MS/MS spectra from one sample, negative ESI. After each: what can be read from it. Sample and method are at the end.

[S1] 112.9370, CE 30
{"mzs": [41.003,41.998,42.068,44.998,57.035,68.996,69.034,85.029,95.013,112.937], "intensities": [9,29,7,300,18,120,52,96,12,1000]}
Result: Unassigned. The spectrum may be mixed. RT 1.5 min.

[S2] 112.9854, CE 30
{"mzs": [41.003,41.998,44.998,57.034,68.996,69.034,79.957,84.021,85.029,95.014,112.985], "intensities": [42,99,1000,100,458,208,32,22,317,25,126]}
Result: C2F3O2-; most likely C2HF3O2 as [M-H]-. No structure assigned. The spectrum may be mixed. RT 1.5 min.

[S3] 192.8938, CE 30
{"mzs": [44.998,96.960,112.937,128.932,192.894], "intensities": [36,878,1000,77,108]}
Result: Likely inorganic or metal-containing ion. RT 1.5 min.

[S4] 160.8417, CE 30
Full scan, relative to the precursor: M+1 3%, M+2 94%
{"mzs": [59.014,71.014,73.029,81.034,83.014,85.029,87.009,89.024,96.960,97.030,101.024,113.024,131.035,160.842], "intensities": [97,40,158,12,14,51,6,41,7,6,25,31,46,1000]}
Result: Unknown. RT 1.5 min.

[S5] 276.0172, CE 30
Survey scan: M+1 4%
{"mzs": [52.905,159.978,186.022,190.027,204.033,230.012,232.027,248.022], "intensities": [36,36,1000,38,87,474,41,432], "ann": ["","","C7H8NO3S- loss of C2H2O4","","C7H10NO4S- loss of C2O3","C8H8NO5S- loss of CH2O2","","C8H10NO6S- loss of CO"]}
Result: Ion formula probably C9H10NO7S-. RT 1.5 min.

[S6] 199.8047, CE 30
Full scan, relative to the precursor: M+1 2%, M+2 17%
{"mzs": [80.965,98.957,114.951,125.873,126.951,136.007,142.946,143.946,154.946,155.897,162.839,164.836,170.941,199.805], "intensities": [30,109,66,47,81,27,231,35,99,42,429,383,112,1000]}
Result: Likely inorganic or metal-containing ion. RT 1.5 min.

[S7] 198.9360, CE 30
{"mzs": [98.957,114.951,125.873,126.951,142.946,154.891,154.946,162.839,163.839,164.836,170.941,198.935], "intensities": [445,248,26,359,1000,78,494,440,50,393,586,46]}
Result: Likely inorganic or metal-containing ion. RT 1.5 min.

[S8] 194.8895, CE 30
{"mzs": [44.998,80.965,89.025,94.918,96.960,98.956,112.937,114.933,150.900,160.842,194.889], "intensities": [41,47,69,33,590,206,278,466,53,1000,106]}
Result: Likely inorganic or metal-containing ion. RT 1.5 min.

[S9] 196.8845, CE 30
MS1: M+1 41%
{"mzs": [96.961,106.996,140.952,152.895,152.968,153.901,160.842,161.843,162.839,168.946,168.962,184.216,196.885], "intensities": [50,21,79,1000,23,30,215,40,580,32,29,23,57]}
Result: Likely inorganic or metal-containing ion. RT 1.5 min.

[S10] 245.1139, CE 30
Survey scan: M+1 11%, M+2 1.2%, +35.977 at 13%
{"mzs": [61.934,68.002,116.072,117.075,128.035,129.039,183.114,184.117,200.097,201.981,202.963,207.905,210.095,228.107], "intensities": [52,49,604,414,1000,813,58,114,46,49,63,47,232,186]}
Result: C10H17N2O5-; most likely C10H18N2O5 as [M-H]-. No structure assigned. Much of the strong signal is not assigned to this ion. RT 1.5 min.

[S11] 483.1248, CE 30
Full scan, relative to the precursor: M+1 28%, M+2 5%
{"mzs": [71.014,89.024,115.003,126.020,146.061,172.040,172.078,187.051,190.928,215.082,241.062,259.072,303.062,483.126], "intensities": [67,70,366,119,245,283,72,818,80,954,101,896,1000,95], "ann": ["C3H3O2-","C3H5O3-","C4H3O4-","C5H4NO3-","C9H8NO-","C10H6NO2-","","C10H7N2O2-","","C12H11N2O2-","C13H9N2O3-","C13H11N2O4-","C14H11N2O6- loss of C6H12O6","C20H23N2O12- precursor"]}
Result: [M-H]- of C20H24N2O12; a weak lead is O=C(O)CC(NC(=O)CC1(OC2OC(CO)C(O)C(O)C2O)C(=O)Nc2ccccc21)C(=O)O or something close to it. Class: Carboxylic acids and derivatives. RT 1.5 min.
Possible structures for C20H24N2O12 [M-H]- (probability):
O=C(O)CC(NC(=O)CC1(OC2OC(CO)C(O)C(O)C2O)C(=O)Nc2ccccc21)C(=O)O (0.64)
none of these (0.36)

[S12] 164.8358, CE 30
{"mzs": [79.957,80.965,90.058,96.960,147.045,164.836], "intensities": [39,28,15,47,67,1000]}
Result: Likely inorganic or metal-containing ion. RT 1.5 min.

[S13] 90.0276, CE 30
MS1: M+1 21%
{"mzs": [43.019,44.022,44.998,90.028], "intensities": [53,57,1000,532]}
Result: The ion is C3H5O3-. The selected precursor is its M+1 isotope peak. RT 1.5 min.

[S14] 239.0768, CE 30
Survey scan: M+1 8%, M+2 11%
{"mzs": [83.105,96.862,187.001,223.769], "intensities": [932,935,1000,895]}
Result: Ion formula probably C8H15O8-. Much of the strong signal is not assigned to this ion. RT 1.5 min.

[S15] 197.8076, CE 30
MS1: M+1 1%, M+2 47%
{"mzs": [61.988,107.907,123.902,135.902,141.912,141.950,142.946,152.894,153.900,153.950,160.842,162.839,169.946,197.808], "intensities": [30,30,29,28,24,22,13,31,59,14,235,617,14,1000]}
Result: Likely inorganic or metal-containing ion. RT 1.5 min.

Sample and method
Source: Mus musculus
Mass spectrometer: Thermo Orbitrap Exploris 120
Run details: strain: C57BL/6J; extract: 80% methanol-water; treatment: sodium fluoride (gavage); material: ileal contents; time: 8 weeks; dose: 24 mg/kg
Data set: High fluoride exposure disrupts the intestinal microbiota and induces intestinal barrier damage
